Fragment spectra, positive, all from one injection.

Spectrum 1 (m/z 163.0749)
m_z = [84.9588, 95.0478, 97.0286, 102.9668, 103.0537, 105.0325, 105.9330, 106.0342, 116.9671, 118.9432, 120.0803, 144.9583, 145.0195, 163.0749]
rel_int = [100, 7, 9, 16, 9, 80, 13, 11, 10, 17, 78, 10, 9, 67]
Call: Small ions: 103.0537 C8H7+. Formula: undetermined. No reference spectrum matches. RT 1.1 min.

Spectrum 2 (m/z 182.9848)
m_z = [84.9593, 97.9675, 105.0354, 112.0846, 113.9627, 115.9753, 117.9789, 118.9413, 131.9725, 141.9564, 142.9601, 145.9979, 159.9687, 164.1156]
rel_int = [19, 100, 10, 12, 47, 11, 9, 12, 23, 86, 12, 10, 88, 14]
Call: Reads as inorganic or metal-containing ion. RT 1.1 min.

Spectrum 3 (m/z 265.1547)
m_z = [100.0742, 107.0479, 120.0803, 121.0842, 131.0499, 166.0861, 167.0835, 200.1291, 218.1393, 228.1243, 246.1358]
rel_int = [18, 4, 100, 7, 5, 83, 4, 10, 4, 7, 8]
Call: [M+H]+ of C14H20N2O3; a weak lead is 2-(5-aminopentanoylamino)-3-phenylpropanoic acid, NCCCCC(=O)NC(Cc1ccccc1)C(=O)O or something close to it. Class: Carboxylic acids and derivatives. RT 1.1 min.
Possible structures for C14H20N2O3 [M+H]+ (probability): 2-(5-aminopentanoylamino)-3-phenylpropanoic acid, NCCCCC(=O)NC(Cc1ccccc1)C(=O)O (0.24) | 2-(4-aminopentanoylamino)-3-phenylpropanoic acid, CC(N)CCC(=O)NC(Cc1ccccc1)C(=O)O (0.11) | 2-[(4-amino-2-methylbutanoyl)amino]-3-phenylpropanoic acid, CC(CCN)C(=O)NC(Cc1ccccc1)C(=O)O (0.04) | something else (0.61)

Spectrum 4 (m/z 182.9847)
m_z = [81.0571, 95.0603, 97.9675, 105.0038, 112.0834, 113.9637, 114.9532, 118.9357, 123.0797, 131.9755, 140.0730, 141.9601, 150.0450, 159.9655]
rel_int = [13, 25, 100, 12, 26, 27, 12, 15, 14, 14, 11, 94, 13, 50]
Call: Reads as inorganic or metal-containing ion. A better scan would help confirm this. RT 1.1 min.

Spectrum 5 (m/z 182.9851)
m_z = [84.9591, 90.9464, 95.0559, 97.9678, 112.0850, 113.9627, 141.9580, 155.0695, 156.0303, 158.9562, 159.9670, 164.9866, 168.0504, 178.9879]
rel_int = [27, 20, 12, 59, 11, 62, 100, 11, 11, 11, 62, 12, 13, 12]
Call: Reads as inorganic or metal-containing ion. RT 1.1 min.

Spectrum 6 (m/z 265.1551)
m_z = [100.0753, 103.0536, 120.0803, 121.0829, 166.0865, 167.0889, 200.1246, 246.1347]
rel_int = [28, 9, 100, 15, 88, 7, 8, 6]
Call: Small ions: 120.0803 C8H10N+, 103.0536 C8H7+, 100.0753 C5H10NO+. Often a marker: 120.0803 (phenylalanine immonium); isomers are possible. Formula: undetermined. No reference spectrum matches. RT 1.1 min.

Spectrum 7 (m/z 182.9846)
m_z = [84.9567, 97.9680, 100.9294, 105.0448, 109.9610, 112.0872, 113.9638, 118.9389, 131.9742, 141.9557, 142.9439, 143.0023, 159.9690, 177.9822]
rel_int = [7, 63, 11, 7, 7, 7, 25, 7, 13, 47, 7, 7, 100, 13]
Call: Reads as inorganic or metal-containing ion. RT 1.1 min.

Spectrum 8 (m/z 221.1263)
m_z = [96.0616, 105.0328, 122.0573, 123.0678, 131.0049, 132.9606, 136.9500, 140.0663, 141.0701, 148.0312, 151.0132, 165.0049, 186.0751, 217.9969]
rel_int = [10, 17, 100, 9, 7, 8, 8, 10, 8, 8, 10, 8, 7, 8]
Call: Tentative composition C10H18N2NaO2+. Another ion of the same compound would help confirm this. RT 1.1 min.

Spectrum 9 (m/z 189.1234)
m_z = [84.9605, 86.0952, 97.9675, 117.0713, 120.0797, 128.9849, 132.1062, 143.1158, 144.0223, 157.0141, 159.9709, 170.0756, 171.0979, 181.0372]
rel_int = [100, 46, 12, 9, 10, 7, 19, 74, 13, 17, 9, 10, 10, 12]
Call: C8H17N2O3+; most likely C8H16N2O3 as [M+H]+. No structure assigned. Much of the strong signal is not assigned to this ion. RT 1.1 min.

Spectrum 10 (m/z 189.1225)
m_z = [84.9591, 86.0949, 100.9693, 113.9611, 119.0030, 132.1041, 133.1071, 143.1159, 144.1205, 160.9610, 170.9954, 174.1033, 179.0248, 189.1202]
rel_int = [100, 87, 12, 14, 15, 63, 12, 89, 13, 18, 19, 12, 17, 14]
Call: Neutral losses: CH2O2 to 143.1159. The ion is C8H17N2O3+. A better scan would help confirm this. Much of the strong signal is not assigned to this ion. RT 1.1 min.

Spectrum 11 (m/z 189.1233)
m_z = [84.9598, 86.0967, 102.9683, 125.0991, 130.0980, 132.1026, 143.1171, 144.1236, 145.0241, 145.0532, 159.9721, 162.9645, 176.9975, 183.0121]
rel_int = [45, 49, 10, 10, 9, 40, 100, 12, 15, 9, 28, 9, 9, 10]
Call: Neutral losses: CH2O2 to 143.1171. [M+H]+ of C8H16N2O3; a weak lead is Gly-Leu, CC(C)CC(NC(=O)CN)C(=O)O or something close to it. RT 1.2 min.

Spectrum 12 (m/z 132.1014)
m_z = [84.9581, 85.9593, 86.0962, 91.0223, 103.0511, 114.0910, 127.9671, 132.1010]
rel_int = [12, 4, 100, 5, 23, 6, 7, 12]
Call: Neutral losses: CH2O2 to 86.0962. Main product ions: 114.0910 C6H12NO+, 86.0962 C5H12N+. [M+H]+ of C6H13NO2; a weak lead is Leucine, CC(C)CC(N)C(=O)O or something close to it. RT 1.2 min.
Possible structures for C6H13NO2 [M+H]+ (probability): Leucine, CC(C)CC(N)C(=O)O (0.60) | Isoleucine, CCC(C)C(N)C(=O)O (0.05) | something else (0.35)

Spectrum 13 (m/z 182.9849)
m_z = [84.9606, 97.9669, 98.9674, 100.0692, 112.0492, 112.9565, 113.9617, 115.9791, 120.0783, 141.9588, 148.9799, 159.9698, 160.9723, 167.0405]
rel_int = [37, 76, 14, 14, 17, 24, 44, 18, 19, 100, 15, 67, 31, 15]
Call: Reads as inorganic or metal-containing ion. RT 1.2 min.

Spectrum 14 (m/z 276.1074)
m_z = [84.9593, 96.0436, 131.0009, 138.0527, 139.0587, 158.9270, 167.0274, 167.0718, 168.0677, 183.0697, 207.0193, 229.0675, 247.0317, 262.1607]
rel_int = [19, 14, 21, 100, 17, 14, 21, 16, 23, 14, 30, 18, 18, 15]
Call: Neutral losses: C6H12O6 to 96.0436. Small ions: 96.0436 C5H6NO+. Formula: undetermined. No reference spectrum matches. RT 1.2 min.

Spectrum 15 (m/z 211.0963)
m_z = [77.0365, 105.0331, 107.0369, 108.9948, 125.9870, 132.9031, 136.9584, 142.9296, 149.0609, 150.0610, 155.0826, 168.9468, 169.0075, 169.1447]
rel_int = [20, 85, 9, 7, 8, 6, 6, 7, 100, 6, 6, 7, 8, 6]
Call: C11H15O4+; most likely C11H14O4 as [M+H]+. No structure assigned. RT 1.2 min.

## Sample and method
Source: Homo sapiens
Acquired on: maXis
Extract: 90% EtOH
Treatment: antibiotic use within <1 month
Material: stool
Clinical group: vaginal birth
Project: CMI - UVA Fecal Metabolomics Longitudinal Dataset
